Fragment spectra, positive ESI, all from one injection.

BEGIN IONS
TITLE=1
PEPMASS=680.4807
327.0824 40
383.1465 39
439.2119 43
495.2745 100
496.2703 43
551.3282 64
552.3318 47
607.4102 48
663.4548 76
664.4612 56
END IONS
Ion formula probably C42H67NO4P+. This scan alone may not settle the call. Retention time: 877 s.

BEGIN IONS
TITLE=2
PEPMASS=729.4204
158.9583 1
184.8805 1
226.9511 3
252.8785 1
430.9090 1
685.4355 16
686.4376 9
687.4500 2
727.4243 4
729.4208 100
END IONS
Ion formula probably C39H62NaO11+. This scan alone may not settle the call. Retention time: 874 s.

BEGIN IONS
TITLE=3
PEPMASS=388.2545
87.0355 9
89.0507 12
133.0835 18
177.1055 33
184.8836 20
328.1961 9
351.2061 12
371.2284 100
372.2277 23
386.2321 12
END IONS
Ion formula probably C16H38NO9+. This scan alone may not settle the call. Some main peaks are unassigned, so the spectrum may be mixed. Retention time: 862 s.

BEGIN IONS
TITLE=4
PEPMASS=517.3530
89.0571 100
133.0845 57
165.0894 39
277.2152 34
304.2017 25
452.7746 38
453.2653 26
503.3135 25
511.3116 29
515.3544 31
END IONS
Ion formula probably C28H51O8+. The selected precursor is its M+2 isotope peak. Retention time: 871 s.

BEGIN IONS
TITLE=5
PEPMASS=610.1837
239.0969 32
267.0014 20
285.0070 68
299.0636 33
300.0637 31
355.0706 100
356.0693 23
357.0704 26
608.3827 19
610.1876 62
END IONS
Likely siloxane background ion. This scan alone may not settle the call. Estimated probability 0.93. Retention time: 859 s.

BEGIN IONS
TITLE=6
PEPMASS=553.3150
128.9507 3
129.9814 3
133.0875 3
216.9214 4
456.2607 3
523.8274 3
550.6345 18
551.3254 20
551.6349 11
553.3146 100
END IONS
Ion formula probably C28H50KO8+. Another ion of the same compound would help confirm this. Retention time: 865 s.

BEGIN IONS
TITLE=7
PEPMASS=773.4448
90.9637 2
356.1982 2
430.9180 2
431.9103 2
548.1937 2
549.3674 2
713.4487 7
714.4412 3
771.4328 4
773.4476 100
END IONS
Ion formula probably C41H66NaO12+. This scan alone may not settle the call. Retention time: 868 s.

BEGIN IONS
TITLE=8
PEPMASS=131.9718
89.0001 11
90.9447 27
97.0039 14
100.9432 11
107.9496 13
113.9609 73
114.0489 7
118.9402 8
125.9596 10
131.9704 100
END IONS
Likely inorganic or metal-containing ion. Estimated probability 0.80. Retention time: 894 s.

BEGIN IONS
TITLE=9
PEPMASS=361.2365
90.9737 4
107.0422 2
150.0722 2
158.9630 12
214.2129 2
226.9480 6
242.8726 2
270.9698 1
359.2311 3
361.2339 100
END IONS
Ion formula probably C20H34NaO4+. This scan alone may not settle the call. Retention time: 873 s.

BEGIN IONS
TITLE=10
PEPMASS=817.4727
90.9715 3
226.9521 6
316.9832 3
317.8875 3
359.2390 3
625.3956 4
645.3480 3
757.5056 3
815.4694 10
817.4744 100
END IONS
Ion formula probably C40H74KO14+. Another ion of the same compound would help confirm this. Retention time: 871 s.

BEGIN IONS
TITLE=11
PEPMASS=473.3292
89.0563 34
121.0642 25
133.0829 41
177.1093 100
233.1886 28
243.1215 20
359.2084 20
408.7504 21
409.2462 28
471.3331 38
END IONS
Ion formula probably C29H45O5+. This scan alone may not settle the call. Some main peaks are unassigned, so the spectrum may be mixed. Retention time: 860 s.

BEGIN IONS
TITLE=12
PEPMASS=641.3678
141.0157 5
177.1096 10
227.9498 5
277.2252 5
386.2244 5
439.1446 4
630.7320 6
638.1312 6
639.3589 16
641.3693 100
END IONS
Ion formula probably C32H58KO10+. Another ion of the same compound would help confirm this. Retention time: 878 s.

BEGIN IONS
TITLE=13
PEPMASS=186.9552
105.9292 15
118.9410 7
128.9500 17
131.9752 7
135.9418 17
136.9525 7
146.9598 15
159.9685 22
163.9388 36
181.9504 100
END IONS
Likely inorganic or metal-containing ion. Estimated probability 0.80. Retention time: 897 s.

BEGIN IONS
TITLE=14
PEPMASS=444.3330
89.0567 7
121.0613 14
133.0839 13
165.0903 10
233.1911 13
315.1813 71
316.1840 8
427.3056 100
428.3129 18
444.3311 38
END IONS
Likely CC(C)(C)CC(C)(C)c1ccc(OCCOCCOCCOCCOCCO)cc1 (C24H42O6, [M+NH4]+). Estimated probability 0.75. Retention time: 863 s.
Structure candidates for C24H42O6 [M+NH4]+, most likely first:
  CC(C)(C)CC(C)(C)c1ccc(OCCOCCOCCOCCOCCO)cc1 75%
  CCCCCC(C)(C)c1ccc(OCCOCCOCCOCCOCCO)cc1 5%
  none of these 20%
Fragment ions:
  165.0903 C10H13O2+
  233.1911 C16H25O+
  315.1813 C16H27O6+
  427.3056 C24H43O6+
  444.3311 precursor

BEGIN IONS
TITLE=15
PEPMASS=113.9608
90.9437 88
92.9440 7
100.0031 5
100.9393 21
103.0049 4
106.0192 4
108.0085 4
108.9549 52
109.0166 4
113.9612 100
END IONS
Likely inorganic or metal-containing ion. Estimated probability 0.80. Retention time: 886 s.

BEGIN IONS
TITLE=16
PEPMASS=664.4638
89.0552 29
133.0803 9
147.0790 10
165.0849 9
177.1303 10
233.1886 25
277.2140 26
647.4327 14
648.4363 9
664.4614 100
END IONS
Ion formula probably C34H66NO11+. Retention time: 885 s.

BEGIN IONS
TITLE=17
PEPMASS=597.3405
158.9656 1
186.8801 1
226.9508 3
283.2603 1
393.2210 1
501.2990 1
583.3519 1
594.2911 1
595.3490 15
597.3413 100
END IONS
Ion formula C30H54KO9+; adduct and structure open. Another ion of the same compound would help confirm this. Retention time: 870 s.

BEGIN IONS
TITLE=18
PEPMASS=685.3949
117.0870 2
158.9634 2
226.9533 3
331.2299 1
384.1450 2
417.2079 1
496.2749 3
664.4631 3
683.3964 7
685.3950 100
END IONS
Ion formula C34H62KO11+; adduct and structure open. Another ion of the same compound would help confirm this. Retention time: 875 s.

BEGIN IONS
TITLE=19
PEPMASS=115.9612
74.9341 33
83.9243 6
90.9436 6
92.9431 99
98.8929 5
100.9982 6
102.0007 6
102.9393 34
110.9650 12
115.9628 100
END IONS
Likely inorganic or metal-containing ion. This scan alone may not settle the call. Estimated probability 0.78. Retention time: 882 s.

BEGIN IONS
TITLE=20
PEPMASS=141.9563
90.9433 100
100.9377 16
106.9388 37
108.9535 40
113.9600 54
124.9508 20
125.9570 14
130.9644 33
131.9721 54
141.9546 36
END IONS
Likely inorganic or metal-containing ion. Estimated probability 0.80. Retention time: 895 s.

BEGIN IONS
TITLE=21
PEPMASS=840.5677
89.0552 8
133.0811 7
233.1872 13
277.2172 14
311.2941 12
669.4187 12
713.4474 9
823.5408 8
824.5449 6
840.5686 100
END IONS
Ion formula probably C42H82NO15+. Estimated probability 0.75. Retention time: 862 s.
Fragment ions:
  233.1872 C16H25O+
  277.2172 C18H29O2+
  311.2941 C20H39O2+
  823.5408 C42H79O15+
  840.5686 precursor

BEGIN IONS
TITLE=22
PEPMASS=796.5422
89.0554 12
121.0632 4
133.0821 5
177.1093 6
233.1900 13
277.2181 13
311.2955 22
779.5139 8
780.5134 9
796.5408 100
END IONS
Ion formula probably C40H78NO14+. Estimated probability 0.74. Retention time: 863 s.
Fragment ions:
  121.0632 C8H9O+
  233.1900 C16H25O+
  311.2955 C20H39O2+
  779.5139 C40H75O14+
  780.5134 C39H74NO14+
  796.5408 precursor

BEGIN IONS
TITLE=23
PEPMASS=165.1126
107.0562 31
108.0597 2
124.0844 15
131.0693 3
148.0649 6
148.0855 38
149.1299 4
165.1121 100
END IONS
Ion formula C8H13N4+; adduct and structure open. This scan alone may not settle the call. Retention time: 876 s.

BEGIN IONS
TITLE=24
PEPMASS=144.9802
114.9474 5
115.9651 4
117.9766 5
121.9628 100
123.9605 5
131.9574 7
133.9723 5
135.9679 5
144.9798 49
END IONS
Likely inorganic or metal-containing ion. Estimated probability 0.80. Retention time: 881 s.

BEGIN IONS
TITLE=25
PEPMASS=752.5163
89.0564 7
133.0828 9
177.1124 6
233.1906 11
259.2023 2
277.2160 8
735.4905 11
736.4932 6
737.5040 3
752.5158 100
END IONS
[M+NH4]+ of C38H70O13; a weak lead is CC(C)(C)CC(C)(C)c1ccc(OCCOCCOCCOCCOCCOCCOCCOCCOCCOCCOCCOCCO)cc1 or something close to it. Estimated probability 0.52. Retention time: 858 s.
Structure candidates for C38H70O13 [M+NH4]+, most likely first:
  CC(C)(C)CC(C)(C)c1ccc(OCCOCCOCCOCCOCCOCCOCCOCCOCCOCCOCCOCCO)cc1 47%
  CCCCCCCCc1ccc(OCCOCCOCCOCCOCCOCCOCCOCCOCCOCCOCCOCCO)cc1 12%
  none of these 41%
Fragment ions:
  177.1124 C8H17O4+
  233.1906 C16H25O+
  259.2023 C18H27O+
  277.2160 C18H29O2+
  735.4905 C38H71O13+
  752.5158 precursor

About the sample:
Sample origin: Citrus sinensis
Instrument: maXis 4G
Run details: extract: ethanol (100%); material: leaf
Title: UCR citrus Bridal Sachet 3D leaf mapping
